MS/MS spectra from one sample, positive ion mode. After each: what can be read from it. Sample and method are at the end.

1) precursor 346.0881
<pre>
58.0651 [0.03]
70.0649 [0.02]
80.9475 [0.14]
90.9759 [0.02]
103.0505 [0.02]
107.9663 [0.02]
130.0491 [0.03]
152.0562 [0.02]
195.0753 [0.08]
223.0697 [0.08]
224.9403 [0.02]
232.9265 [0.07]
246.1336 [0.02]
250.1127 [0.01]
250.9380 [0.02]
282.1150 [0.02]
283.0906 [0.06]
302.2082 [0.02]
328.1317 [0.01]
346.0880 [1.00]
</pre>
Composition C12H21KNO8+; not identified further. Another ion of the same compound would help confirm this. RT 133 s.

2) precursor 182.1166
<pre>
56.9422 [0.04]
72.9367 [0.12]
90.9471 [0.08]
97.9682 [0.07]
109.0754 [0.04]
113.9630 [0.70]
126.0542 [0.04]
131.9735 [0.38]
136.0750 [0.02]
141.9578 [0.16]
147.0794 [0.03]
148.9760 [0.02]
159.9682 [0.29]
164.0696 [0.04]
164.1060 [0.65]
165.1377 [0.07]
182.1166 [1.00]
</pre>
Ion formula probably C10H16NO2+. Some main peaks are unassigned, so the spectrum may be mixed. RT 151 s.

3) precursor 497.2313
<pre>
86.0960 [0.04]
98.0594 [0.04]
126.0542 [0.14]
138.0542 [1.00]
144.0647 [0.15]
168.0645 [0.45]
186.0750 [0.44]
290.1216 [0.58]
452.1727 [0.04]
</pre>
Ion C20H37N2O12+, likely [M+H]+ of C20H36N2O12; structure open. Likely class: Organooxygen compounds. Estimated probability 0.81. RT 137 s.
Fragment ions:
- 86.0960 C5H12N+
- 98.0594 C5H8NO+
- 126.0542 C6H8NO2+
- 138.0542 C7H8NO2+
- 144.0647 C6H10NO3+
- 168.0645 C8H10NO3+
- 186.0750 C8H12NO4+
- 290.1216 C12H20NO7+
- 452.1727 C18H30NO12+ loss of C2H7N

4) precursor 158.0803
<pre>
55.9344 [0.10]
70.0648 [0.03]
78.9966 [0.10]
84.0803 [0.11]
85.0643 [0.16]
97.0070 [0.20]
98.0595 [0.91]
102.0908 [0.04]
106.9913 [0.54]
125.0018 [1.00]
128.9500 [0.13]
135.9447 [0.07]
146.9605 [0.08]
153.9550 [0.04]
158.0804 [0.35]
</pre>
Composition C7H12NO3+; not identified further. Some main peaks are unassigned, so the spectrum may be mixed. RT 143 s.

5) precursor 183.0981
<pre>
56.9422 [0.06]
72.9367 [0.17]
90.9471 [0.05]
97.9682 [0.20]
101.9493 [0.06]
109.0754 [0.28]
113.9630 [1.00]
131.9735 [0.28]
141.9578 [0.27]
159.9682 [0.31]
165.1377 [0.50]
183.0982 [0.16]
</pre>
Reads as inorganic or metal-containing ion. Estimated probability 0.80. RT 149 s.

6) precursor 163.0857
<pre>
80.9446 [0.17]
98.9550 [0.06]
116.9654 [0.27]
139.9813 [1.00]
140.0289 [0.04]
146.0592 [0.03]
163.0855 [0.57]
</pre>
Ion formula probably C9H11N2O+. The call may need more than this one scan. RT 141 s.

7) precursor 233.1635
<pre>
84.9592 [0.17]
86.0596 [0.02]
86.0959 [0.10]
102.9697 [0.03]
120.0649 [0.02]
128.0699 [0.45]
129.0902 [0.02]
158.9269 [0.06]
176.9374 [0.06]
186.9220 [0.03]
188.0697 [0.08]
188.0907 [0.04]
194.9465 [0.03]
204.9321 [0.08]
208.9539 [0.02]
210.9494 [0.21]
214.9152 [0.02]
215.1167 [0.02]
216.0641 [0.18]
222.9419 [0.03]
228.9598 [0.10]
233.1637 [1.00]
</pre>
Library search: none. No confident formula. Fragments with one fitting formula: 86.0959 C5H12N+. Possible markers: 86.0959 (leucine or isoleucine immonium). RT 143 s.

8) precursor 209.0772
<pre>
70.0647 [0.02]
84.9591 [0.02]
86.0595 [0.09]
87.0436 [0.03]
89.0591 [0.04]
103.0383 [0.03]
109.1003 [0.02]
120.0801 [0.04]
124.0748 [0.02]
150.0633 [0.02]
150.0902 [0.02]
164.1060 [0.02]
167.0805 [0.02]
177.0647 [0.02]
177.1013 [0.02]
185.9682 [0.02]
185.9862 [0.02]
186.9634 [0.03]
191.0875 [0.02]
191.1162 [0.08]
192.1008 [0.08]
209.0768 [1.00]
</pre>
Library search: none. No confident formula. Fragments with one fitting formula: 167.0805 C8H11N2O2+, 109.1003 C8H13+, 103.0383 C4H7O3+, 89.0591 C4H9O2+, 87.0436 C4H7O2+. Possible markers: 89.0591 (polyethylene glycol unit). RT 132 s.

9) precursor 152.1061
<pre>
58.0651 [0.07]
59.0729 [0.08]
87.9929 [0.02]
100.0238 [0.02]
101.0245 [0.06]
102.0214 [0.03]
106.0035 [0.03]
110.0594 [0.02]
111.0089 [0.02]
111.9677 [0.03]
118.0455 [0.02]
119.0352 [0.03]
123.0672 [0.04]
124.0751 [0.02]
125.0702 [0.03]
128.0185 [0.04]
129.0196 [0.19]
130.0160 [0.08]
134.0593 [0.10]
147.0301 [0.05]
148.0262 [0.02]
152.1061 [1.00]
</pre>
Ion formula probably C9H14NO+. RT 145 s.

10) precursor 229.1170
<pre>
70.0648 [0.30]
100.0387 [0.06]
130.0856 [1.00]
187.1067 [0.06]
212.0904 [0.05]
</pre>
[M+H]+ of C10H16N2O4; a weak lead is methyl 1-(2-acetamidoacetyl)pyrrolidine-2-carboxylate, COC(=O)C1CCCN1C(=O)CNC(C)=O or something close to it. Estimated probability 0.51. RT 151 s.
Structure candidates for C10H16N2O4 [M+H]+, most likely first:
- methyl 1-(2-acetamidoacetyl)pyrrolidine-2-carboxylate, COC(=O)C1CCCN1C(=O)CNC(C)=O, p=36%
- something else, p=64%
Fragment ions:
- 70.0648 C4H8N+
- 100.0387 C4H6NO2+
- 130.0856 C6H12NO2+ loss of C4H5NO2
- 187.1067 C8H15N2O3+ loss of C2H2O
- 212.0904 C10H14NO4+ loss of NH3

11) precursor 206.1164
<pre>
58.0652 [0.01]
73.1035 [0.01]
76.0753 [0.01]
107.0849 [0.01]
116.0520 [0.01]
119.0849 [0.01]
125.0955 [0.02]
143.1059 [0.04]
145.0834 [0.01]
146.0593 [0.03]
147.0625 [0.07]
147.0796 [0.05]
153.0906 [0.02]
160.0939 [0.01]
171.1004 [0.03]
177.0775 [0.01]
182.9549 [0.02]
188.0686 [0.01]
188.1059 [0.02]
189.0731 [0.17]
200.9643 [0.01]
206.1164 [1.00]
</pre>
Ion formula probably C12H16NO2+. RT 147 s.

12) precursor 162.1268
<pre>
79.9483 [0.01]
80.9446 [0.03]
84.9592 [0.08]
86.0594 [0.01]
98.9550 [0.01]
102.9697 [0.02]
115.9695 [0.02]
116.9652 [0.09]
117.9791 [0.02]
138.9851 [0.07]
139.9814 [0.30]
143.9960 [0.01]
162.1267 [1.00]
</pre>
Reads as inorganic or metal-containing ion. Estimated probability 0.80. RT 134 s.

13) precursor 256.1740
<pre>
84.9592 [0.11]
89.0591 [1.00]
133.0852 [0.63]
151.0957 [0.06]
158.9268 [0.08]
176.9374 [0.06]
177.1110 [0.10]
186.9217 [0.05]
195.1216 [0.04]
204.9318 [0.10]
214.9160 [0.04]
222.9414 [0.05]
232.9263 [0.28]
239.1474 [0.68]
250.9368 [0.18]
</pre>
[M+NH4]+ of C10H22O6, probably pentaethylene glycol, OCCOCCOCCOCCOCCO. Estimated probability 0.83. RT 142 s.
Structure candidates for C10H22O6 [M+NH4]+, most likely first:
- pentaethylene glycol, OCCOCCOCCOCCOCCO, p=83%
- something else, p=17%
Fragment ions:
- 89.0591 C4H9O2+
- 133.0852 C6H13O3+
- 151.0957 C6H15O4+
- 177.1110 C8H17O4+ loss of C2H9NO2
- 195.1216 C8H19O5+ loss of C2H7NO
- 239.1474 C10H23O6+ loss of NH3

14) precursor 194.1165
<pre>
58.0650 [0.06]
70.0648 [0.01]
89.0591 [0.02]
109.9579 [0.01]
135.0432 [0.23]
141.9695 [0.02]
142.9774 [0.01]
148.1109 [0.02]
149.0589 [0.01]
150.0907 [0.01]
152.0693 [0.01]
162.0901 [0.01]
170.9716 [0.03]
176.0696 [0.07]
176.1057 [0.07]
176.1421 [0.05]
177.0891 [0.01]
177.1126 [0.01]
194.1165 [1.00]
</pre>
Ion C11H16NO2+, likely [M+H]+ of C11H15NO2; structure open. Estimated probability 0.89. RT 142 s.
Fragment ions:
- 58.0650 C3H8N+
- 135.0432 C8H7O2+ loss of C3H9N
- 148.1109 C10H14N+ loss of CH2O2
- 149.0589 C9H9O2+ loss of C2H7N
- 150.0907 C9H12NO+ loss of C2H4O
- 162.0901 C10H12NO+ loss of CH4O
- 176.1057 C11H14NO+ loss of H2O
- 177.0891 C11H13O2+ loss of NH3
- 194.1165 C11H16NO2+ precursor

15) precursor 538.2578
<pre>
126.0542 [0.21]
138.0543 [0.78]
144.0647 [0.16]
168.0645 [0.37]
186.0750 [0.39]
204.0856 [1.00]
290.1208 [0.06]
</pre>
Ion formula probably C22H40N3O12+. Another ion of the same compound would help confirm this. Estimated probability 0.69. RT 146 s.
Fragment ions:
- 126.0542 C6H8NO2+
- 138.0543 C7H8NO2+
- 144.0647 C6H10NO3+
- 168.0645 C8H10NO3+
- 186.0750 C8H12NO4+
- 204.0856 C8H14NO5+
- 290.1208 C12H20NO7+

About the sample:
Listed for the study as a whole: environmental samples, Synechococcus
MS platform: Q Exactive Plus
Study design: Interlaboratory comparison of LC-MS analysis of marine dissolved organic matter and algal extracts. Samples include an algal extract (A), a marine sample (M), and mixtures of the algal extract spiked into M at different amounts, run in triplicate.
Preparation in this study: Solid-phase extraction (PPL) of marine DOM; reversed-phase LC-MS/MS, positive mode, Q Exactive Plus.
Material: algal extract
Method: positive mode MS2, Q Exactive Plus
Title: DOM Inter-Laboratory-LCMS-2021-Lab030
Keywords: DOM, Interlab study
MassIVE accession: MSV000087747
